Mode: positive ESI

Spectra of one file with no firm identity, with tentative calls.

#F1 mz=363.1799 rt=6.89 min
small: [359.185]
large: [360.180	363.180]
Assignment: Composition C20H27O6+; not identified further. This scan alone may not settle the call.

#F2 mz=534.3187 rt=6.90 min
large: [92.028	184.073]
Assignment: Probably PC 18:2, C26H48NO8P, as [M+H]+. This scan alone may not settle the call.
Annotated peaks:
- 184.073 C5H15NO4P+

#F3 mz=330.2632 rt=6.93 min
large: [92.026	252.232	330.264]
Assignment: Best ion formula, uncertain: C18H36NO4+. This ion alone may not settle the call.
Annotated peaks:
- 92.026 C6H4O+•
- 252.232 C16H30NO+ (C2H6O3 lost)
- 330.264 C18H36NO4+ (precursor)

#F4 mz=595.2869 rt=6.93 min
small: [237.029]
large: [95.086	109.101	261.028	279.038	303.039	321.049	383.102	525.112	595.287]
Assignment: Ion C29H48KO10+, likely [M+K]+ of C29H48O10; structure open. Some main peaks are unassigned, so the spectrum may be mixed.

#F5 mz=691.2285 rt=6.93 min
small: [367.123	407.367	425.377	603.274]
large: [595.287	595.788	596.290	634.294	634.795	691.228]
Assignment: Best ion formula, uncertain: C26H43O21+. This scan alone may not settle the call. Some main peaks are unassigned, so the spectrum may be mixed.

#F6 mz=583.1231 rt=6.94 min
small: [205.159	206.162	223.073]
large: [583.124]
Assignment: Composition C32H23O11+; not identified further. This scan alone may not settle the call.

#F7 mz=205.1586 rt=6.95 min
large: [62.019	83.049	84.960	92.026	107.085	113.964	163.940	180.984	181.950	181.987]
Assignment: Composition C14H21O+; not identified further. Some main peaks are unassigned, so the spectrum may be mixed.

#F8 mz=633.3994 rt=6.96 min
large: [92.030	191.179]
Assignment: Composition C36H57O9+; not identified further. This scan alone may not settle the call. Some main peaks are unassigned, so the spectrum may be mixed.

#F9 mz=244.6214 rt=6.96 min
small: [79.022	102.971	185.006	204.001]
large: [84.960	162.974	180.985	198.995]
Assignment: Likely inorganic or metal-containing ion.

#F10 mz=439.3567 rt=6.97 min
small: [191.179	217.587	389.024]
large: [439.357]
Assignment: Composition C30H47O2+; not identified further. This scan alone may not settle the call.

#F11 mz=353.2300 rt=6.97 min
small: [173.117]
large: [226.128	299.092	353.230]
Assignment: Composition C18H34NaO5+; not identified further. This ion alone may not settle the call.

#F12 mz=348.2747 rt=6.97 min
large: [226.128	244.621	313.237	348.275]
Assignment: Composition C18H38NO5+; not identified further. This scan alone may not settle the call. Some main peaks are unassigned, so the spectrum may be mixed.

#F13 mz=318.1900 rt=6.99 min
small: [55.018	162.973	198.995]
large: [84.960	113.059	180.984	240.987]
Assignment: Ion C15H28NO6+, likely [M+NH4]+ of C15H24O6; structure open. Some main peaks are unassigned, so the spectrum may be mixed.

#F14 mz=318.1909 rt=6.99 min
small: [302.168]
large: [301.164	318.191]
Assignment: Ion C15H28NO6+, likely [M+NH4]+ of C15H24O6; structure open. This scan alone may not settle the call.
Structure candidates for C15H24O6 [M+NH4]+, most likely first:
- 2-[2-(2-prop-2-enoyloxypropoxy)propoxy]propyl prop-2-enoate, C=CC(=O)OCC(C)OCC(C)OCC(C)OC(=O)C=C: 14%
- C=CC(=O)OCC(C)OCC(C)OC(C)COC(=O)C=C: 14%
- C=CC(=O)OC(C)COCC(C)OCC(C)OC(=O)C=C: 4%
- something else: 68%
Annotated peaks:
- 301.164 C15H25O6+ (NH3 lost)
- 318.191 C15H28NO6+ (precursor)

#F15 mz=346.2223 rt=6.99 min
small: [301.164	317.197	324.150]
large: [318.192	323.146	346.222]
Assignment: Neutral losses: C2H4 to 318.192, C2H7N to 301.164.

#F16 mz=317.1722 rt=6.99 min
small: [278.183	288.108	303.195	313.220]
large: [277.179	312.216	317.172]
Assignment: Best ion formula, uncertain: C17H26NaO4+.
Annotated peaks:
- 277.179 C17H25O3+ (HNaO lost)
- 317.172 C17H26NaO4+ (precursor)

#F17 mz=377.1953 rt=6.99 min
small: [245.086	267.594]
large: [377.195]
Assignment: Composition C21H29O6+; not identified further. This scan alone may not settle the call.

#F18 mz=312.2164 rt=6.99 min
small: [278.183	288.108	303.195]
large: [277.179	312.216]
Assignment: Best ion formula, uncertain: C17H30NO4+.
Annotated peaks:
- 277.179 C17H25O3+ (H2O + NH3 lost)
- 312.216 C17H30NO4+ (precursor)

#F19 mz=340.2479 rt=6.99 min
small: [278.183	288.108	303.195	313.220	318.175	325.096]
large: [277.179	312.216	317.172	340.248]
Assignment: Best ion formula, uncertain: C19H34NO4+.
Annotated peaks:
- 277.179 C17H25O3+ (C2H9NO lost)
- 312.216 C17H30NO4+ (C2H4 lost)
- 340.248 C19H34NO4+ (precursor)

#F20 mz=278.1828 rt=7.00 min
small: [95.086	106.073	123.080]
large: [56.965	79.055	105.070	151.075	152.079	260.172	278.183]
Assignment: Composition C17H25O3+; not identified further. What was isolated is the M+1 isotope of that ion.

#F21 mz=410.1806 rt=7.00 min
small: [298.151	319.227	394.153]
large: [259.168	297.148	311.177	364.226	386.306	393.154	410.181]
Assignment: Ion C20H28NO8+, likely [M+NH4]+ of C20H24O8; structure open. This scan alone may not settle the call.
Structure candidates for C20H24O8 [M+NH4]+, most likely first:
- CC1C(=O)OC2CC34C5CC(C(C)(C)C)C36C(OC(=O)C6O)OC4(C(=O)O5)C21: 8%
- CC1C(=O)OC2CC34C5CC(C(C)(C)C)C36CC(=O)OC6OC4(C(=O)O5)C21O: 6%
- CC1C(C)C23C(OC(=O)C2O)OC24C(=O)OC1C32C(C)C1OC(=O)C(C)C14C: 5%
- CC1C(=O)OC2C1C13OC4OC(=O)CC45C(C(C)(C)C)CC(OC1=O)C35C2O: 3%
- something else: 78%
Annotated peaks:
- 297.148 C19H21O3+
- 393.154 C20H25O8+ (NH3 lost)
- 410.181 C20H28NO8+ (precursor)

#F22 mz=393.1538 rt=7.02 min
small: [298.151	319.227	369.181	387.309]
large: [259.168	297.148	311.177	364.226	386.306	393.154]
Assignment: Best ion formula, uncertain: C20H25O8+. This scan alone may not settle the call.

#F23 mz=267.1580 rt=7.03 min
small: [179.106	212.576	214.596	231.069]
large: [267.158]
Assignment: Best ion formula, uncertain: C15H23O4+. This scan alone may not settle the call.

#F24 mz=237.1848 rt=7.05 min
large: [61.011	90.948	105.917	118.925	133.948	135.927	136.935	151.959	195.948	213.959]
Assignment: Ion C15H25O2+, likely [M+H]+ of C15H24O2; structure open. Some main peaks are unassigned, so the spectrum may be mixed.

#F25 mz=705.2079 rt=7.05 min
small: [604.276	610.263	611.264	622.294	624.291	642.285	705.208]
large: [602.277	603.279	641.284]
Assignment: Best ion formula, uncertain: C26H41O22+. This scan alone may not settle the call. Some main peaks are unassigned, so the spectrum may be mixed.

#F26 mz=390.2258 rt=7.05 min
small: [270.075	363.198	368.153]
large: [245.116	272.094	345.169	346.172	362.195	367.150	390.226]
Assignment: Neutral losses: C2H4 to 362.195, C2H7N to 345.169.

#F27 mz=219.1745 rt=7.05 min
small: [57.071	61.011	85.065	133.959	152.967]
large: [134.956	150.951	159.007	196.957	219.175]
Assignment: Best ion formula, uncertain: C15H23O+. This ion alone may not settle the call. Some main peaks are unassigned, so the spectrum may be mixed.

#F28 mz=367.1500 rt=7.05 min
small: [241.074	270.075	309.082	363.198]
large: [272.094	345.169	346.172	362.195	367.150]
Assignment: Best ion formula, uncertain: C20H24NaO5+. This ion alone may not settle the call. Some main peaks are unassigned, so the spectrum may be mixed.

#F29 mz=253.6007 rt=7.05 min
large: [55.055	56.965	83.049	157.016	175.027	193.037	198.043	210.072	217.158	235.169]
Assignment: No annotation.

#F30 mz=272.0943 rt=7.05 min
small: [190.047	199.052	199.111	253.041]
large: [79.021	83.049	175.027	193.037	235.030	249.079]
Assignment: Fragments with one fitting formula: 83.049 C5H7O+.

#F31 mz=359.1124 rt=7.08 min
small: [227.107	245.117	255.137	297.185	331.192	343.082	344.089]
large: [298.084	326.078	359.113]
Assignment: Ion C19H19O7+, likely [M+H]+ of C19H18O7; structure open. Likely class: Flavonoids.
Annotated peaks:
- 227.107 C15H15O2+
- 245.117 C15H17O3+
- 298.084 C17H14O5+•
- 326.078 C18H14O6+•
- 343.082 C18H15O7+ (CH4 lost)
- 344.089 C18H16O7+•
- 359.113 C19H19O7+ (precursor)

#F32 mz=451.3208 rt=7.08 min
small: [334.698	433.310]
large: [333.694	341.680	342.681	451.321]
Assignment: Best ion formula, uncertain: C30H43O3+. Possibly formed in the source. Some main peaks are unassigned, so the spectrum may be mixed.

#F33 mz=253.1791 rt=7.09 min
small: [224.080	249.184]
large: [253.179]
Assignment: Composition C15H25O3+; not identified further. This scan alone may not settle the call.

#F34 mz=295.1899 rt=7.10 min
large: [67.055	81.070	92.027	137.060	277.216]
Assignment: Best ion formula, uncertain: C17H27O4+.
Annotated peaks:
- 67.055 C5H7+
- 81.070 C6H9+
- 137.060 C8H9O2+
